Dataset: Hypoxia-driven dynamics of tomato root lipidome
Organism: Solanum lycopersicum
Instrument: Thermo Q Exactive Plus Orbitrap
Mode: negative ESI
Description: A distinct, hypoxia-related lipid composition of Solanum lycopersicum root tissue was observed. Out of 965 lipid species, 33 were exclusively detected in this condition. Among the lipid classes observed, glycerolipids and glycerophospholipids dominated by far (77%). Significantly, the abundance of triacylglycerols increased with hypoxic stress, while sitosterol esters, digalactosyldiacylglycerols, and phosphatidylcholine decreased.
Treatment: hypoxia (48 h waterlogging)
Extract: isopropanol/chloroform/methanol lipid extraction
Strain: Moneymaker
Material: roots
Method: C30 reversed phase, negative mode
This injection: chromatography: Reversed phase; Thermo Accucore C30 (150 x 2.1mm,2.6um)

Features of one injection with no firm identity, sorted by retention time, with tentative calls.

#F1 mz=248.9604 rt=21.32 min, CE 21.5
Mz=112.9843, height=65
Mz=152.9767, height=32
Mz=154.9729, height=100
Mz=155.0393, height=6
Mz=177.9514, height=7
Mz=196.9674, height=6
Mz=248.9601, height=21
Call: Reads as inorganic or metal-containing ion.

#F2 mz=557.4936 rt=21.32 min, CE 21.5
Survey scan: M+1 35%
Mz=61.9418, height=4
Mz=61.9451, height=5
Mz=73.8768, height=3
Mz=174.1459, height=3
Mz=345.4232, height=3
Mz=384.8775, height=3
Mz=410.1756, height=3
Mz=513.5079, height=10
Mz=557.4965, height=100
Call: Ion formula probably C37H65O3-. A better scan would help confirm this.

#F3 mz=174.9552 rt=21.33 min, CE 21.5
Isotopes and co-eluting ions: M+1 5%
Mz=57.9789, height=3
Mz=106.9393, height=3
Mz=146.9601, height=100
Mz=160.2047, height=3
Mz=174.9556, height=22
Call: Reads as inorganic or metal-containing ion.

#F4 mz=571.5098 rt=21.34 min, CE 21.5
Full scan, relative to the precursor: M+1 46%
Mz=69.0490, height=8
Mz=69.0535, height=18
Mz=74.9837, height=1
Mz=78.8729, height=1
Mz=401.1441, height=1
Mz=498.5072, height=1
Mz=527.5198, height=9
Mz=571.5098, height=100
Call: Ion formula probably C38H67O3-. A better scan would help confirm this.

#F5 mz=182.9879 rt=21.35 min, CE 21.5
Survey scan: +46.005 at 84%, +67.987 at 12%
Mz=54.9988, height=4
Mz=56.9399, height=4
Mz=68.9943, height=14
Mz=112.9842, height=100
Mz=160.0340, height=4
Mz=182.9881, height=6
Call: Reads as inorganic or metal-containing ion.

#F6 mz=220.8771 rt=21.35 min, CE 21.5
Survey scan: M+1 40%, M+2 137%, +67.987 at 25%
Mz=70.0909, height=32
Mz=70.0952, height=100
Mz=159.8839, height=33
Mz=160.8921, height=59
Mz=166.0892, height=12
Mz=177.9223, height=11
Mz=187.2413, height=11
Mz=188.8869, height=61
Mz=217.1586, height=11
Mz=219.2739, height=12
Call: Reads as inorganic or metal-containing ion. A better scan would help confirm this.

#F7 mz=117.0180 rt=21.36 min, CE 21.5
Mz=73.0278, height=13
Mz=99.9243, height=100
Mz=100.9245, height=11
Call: Reads as inorganic or metal-containing ion. The spectrum may be mixed.

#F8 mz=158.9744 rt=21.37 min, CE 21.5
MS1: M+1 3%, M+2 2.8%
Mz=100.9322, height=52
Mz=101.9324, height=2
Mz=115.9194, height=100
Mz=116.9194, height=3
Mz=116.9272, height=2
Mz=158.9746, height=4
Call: Reads as inorganic or metal-containing ion.
